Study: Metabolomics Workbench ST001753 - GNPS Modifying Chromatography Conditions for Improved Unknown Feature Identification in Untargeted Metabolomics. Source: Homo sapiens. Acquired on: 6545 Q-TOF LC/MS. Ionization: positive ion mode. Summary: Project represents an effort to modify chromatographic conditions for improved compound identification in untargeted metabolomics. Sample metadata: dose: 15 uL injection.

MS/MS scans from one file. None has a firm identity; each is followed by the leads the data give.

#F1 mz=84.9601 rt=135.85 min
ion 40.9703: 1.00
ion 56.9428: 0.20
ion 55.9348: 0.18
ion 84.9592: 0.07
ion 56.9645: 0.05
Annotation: Reads as inorganic or metal-containing ion. Estimated probability 0.80.

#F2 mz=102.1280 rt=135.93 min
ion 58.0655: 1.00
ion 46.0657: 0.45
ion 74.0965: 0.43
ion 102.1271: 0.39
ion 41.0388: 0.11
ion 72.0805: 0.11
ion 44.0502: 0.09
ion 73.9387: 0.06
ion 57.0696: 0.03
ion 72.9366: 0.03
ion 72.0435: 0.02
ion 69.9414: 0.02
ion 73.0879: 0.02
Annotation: Likely Triethylamine, CCN(CC)CC (C6H15N, [M+H]+). Likely class: Organonitrogen compounds. Estimated probability 0.80.
Chance of each structure for C6H15N [M+H]+: 80% Triethylamine, CCN(CC)CC; 20% not listed
Peak assignments: 41.0388 C3H5+; 44.0502 C2H6N+; 46.0657 C2H8N+; 58.0655 C3H8N+; 72.0805 C4H10N+; 74.0965 C4H12N+; 102.1271 C6H16N+ (precursor)

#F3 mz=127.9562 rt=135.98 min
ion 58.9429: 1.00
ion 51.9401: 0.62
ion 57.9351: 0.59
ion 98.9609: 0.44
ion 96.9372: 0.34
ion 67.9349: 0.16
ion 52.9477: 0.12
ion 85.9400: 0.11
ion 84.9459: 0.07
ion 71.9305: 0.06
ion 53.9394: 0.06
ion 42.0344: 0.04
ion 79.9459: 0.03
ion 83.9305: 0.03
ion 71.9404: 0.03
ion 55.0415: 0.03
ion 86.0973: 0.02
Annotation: Reads as inorganic or metal-containing ion. Estimated probability 0.80.

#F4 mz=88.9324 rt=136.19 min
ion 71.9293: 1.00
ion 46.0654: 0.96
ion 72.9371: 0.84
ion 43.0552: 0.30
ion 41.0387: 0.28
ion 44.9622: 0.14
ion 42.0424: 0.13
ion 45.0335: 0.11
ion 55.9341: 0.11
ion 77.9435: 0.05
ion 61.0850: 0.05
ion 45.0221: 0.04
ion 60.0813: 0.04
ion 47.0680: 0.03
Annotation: Likely iron adduct ion: FeHO2+. Estimated probability 0.97.

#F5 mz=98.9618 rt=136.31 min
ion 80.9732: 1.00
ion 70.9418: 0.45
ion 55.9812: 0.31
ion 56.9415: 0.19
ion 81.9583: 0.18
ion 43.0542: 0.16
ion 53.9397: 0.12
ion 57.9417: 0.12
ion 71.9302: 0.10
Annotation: Reads as inorganic or metal-containing ion. Estimated probability 0.80.

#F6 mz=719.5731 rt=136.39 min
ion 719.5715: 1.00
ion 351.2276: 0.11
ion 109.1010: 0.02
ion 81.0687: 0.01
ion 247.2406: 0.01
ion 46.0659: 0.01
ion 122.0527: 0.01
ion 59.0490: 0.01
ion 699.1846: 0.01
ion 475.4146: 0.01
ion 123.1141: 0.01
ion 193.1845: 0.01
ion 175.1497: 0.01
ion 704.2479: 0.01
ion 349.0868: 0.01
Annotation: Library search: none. No confident formula. Low-mass fragments fit 109.1010 C8H13+, 59.0490 C3H7O+.

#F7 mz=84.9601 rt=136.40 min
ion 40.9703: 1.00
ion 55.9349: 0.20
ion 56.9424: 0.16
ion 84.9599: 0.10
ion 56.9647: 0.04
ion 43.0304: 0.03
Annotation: Reads as inorganic or metal-containing ion. Estimated probability 0.80.

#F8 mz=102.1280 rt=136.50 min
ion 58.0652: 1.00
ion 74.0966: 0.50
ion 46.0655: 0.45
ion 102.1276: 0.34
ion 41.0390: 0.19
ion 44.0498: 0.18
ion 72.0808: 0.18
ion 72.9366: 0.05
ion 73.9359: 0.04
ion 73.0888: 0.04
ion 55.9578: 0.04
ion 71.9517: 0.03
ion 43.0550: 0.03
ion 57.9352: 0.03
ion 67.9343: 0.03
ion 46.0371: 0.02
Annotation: Likely Triethylamine, CCN(CC)CC (C6H15N, [M+H]+). Estimated probability 0.80.
Chance of each structure for C6H15N [M+H]+: 80% Triethylamine, CCN(CC)CC; 20% not listed
Peak assignments: 41.0390 C3H5+; 44.0498 C2H6N+; 46.0655 C2H8N+; 58.0652 C3H8N+; 72.0808 C4H10N+; 74.0966 C4H12N+; 102.1276 C6H16N+ (precursor)

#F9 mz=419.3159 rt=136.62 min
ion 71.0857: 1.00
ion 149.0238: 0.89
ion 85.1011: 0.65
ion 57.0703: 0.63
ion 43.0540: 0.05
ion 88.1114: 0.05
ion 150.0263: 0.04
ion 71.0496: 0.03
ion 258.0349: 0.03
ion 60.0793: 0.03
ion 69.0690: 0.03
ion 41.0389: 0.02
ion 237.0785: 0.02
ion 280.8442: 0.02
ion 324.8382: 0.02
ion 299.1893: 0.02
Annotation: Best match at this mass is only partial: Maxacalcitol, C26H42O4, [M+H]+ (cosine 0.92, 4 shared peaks). Formula candidates: C26H43O4+ 0.89. The first would be C26H42O4 as [M+H]+. Assuming C26H43O4+: main product ions: 149.0238 C8H5O3+, 85.1011 C6H13+, 71.0857 C5H11+, 57.0703 C4H9+, 43.0540 C3H7+.

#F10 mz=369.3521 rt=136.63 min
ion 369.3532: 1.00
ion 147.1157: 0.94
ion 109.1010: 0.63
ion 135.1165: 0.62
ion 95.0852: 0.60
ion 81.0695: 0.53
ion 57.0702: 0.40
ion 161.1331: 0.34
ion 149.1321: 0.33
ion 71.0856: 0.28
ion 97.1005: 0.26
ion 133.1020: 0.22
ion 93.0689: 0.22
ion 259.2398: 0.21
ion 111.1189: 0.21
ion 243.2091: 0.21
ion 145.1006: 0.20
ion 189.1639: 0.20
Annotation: [M+H-2H2O]+ of C27H48O2; a weak lead is 5-beta-cholestan-3-beta,6-beta-diol, CC(C)CCCC(C)C1CCC2C3CC(O)C4CC(O)CCC4(C)C3CCC12C or something close to it. Likely class: Steroids and steroid derivatives. Estimated probability 0.65.
Chance of each structure: 30% Cholesterol, CC(C)CCCC(C)C1CCC2C3CC=C4CC(O)CCC4(C)C3CCC12C as [M+H-H2O]+; 5% 5-beta-cholestan-3-beta,6-beta-diol, CC(C)CCCC(C)C1CCC2C3CC(O)C4CC(O)CCC4(C)C3CCC12C as [M+H-2H2O]+; 65% not listed
Peak assignments: 57.0702 C4H9+; 71.0856 C5H11+; 81.0695 C6H9+; 93.0689 C7H9+; 95.0852 C7H11+; 97.1005 C7H13+; 109.1010 C8H13+; 133.1020 C10H13+; 135.1165 C10H15+; 145.1006 C11H13+; 147.1157 C11H15+; 149.1321 C11H17+; 161.1331 C12H17+; 189.1639 C14H21+; 369.3532 C27H45+ (precursor)

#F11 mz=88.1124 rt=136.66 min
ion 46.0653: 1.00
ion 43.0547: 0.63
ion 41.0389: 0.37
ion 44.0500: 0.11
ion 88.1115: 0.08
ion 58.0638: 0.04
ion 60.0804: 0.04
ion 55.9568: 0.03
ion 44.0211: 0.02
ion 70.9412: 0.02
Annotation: Likely formula C5H13N ([M+H]+, ion C5H14N+). Likely class: Organonitrogen compounds. Estimated probability 0.89.
Chance of each structure for C5H13N [M+H]+: 16% N-ethylpropan-1-amine, CCCNCC; 8% N,N-dimethylpropan-1-amine, CCCN(C)C; 4% N-ethylpropan-2-amine, CCNC(C)C; 3% methanidyl-methyl-propan-2-ylazanium, [CH2-][NH+](C)C(C)C; 69% not listed
Peak assignments: 41.0389 C3H5+; 43.0547 C3H7+; 44.0500 C2H6N+; 46.0653 C2H8N+; 88.1115 C5H14N+ (precursor)

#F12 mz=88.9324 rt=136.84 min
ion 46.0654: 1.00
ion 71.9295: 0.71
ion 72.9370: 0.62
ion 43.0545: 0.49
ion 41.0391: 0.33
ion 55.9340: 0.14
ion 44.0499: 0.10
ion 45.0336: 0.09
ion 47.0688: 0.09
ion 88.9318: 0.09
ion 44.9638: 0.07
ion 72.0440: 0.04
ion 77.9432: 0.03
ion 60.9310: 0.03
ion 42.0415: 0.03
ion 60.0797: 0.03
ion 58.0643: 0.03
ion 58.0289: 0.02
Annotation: Likely iron adduct ion: FeHO2+. Estimated probability 0.97.

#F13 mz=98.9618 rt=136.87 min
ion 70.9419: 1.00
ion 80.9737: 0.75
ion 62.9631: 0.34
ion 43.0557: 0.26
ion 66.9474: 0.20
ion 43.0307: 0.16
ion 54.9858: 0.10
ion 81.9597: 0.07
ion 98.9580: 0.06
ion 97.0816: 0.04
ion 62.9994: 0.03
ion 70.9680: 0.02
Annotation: Reads as inorganic or metal-containing ion. Estimated probability 0.80.

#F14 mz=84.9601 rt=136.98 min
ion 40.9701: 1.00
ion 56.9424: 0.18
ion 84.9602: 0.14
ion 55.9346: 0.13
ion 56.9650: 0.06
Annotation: Reads as inorganic or metal-containing ion. Estimated probability 0.80.

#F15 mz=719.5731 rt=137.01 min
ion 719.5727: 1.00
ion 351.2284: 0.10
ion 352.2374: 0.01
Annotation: Likely the lipid CE 22:6 (C49H76O2, [M+Na]+). This scan alone may not settle the call. Estimated probability 0.73.
Peak assignments: 351.2284 C22H32NaO2+; 719.5727 C49H76NaO2+ (precursor)

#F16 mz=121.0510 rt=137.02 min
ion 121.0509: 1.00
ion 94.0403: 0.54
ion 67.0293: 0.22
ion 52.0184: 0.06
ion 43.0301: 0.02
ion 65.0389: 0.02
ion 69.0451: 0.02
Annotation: Likely Purine, c1ncc2nc[nH]c2n1 (C5H4N4, [M+H]+). Estimated probability 0.86.
Chance of each structure for C5H4N4 [M+H]+: 86% Purine, c1ncc2nc[nH]c2n1; 14% not listed
Peak assignments: 52.0184 C3H2N+; 67.0293 C3H3N2+; 94.0403 C4H4N3+; 121.0509 C5H5N4+ (precursor)

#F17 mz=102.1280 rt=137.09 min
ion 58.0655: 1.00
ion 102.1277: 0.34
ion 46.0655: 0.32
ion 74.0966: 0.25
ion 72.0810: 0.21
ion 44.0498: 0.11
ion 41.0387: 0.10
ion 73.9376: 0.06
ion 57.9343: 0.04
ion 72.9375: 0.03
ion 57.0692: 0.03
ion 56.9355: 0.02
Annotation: Likely Triethylamine, CCN(CC)CC (C6H15N, [M+H]+). Likely class: Organonitrogen compounds. Estimated probability 0.80.
Chance of each structure for C6H15N [M+H]+: 80% Triethylamine, CCN(CC)CC; 20% not listed
Peak assignments: 41.0387 C3H5+; 44.0498 C2H6N+; 46.0655 C2H8N+; 58.0655 C3H8N+; 72.0810 C4H10N+; 74.0966 C4H12N+; 102.1277 C6H16N+ (precursor)

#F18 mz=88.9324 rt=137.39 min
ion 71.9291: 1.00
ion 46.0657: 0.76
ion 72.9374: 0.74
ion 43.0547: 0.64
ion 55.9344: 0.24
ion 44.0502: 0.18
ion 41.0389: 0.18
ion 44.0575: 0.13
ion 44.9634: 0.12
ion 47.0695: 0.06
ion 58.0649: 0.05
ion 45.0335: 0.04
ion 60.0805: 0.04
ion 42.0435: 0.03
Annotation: Likely iron adduct ion: FeHO2+. Estimated probability 0.97.

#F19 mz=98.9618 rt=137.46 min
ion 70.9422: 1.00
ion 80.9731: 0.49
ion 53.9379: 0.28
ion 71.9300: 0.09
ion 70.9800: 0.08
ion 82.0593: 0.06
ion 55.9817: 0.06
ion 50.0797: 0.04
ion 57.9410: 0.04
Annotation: Reads as inorganic or metal-containing ion. Estimated probability 0.80.

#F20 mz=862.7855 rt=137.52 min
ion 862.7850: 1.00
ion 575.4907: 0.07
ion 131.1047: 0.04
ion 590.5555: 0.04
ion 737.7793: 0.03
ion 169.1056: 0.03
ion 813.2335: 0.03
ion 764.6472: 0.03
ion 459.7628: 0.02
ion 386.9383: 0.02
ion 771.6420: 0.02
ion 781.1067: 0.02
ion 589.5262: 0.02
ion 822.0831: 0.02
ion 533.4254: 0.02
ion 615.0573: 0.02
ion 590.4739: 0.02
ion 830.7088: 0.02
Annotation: Best ion formula, uncertain: C54H104NO6+.

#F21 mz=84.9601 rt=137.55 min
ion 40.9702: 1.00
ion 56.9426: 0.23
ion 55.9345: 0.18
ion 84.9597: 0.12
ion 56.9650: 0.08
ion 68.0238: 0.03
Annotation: Reads as inorganic or metal-containing ion. Estimated probability 0.80.

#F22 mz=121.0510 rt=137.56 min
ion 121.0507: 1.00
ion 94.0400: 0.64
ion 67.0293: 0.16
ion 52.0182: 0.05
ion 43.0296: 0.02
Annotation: Likely Purine, c1ncc2nc[nH]c2n1 (C5H4N4, [M+H]+). Estimated probability 0.86.
Chance of each structure for C5H4N4 [M+H]+: 86% Purine, c1ncc2nc[nH]c2n1; 14% not listed
Peak assignments: 52.0182 C3H2N+; 67.0293 C3H3N2+; 94.0400 C4H4N3+; 121.0507 C5H5N4+ (precursor)

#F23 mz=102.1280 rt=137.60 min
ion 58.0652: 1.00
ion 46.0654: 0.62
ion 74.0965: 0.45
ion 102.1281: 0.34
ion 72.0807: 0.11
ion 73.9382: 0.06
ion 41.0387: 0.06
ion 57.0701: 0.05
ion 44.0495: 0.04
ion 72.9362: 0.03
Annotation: Likely Triethylamine, CCN(CC)CC (C6H15N, [M+H]+). Likely class: Organonitrogen compounds. Estimated probability 0.80.
Chance of each structure for C6H15N [M+H]+: 80% Triethylamine, CCN(CC)CC; 20% not listed
Peak assignments: 41.0387 C3H5+; 44.0495 C2H6N+; 46.0654 C2H8N+; 57.0701 C4H9+; 58.0652 C3H8N+; 72.0807 C4H10N+; 74.0965 C4H12N+; 102.1281 C6H16N+ (precursor)

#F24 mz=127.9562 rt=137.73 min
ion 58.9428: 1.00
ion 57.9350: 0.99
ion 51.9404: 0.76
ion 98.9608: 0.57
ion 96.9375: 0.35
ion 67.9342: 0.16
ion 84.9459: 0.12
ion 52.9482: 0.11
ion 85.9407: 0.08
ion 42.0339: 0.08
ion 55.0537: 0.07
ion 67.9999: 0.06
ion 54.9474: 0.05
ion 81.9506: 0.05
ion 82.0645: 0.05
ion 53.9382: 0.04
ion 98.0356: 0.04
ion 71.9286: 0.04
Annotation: Reads as inorganic or metal-containing ion. Estimated probability 0.80.

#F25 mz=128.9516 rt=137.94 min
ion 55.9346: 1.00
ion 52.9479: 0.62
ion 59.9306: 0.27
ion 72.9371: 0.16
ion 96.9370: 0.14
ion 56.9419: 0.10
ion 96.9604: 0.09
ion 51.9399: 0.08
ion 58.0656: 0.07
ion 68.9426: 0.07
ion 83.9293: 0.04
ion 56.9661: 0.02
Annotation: Reads as inorganic or metal-containing ion. Estimated probability 0.80.
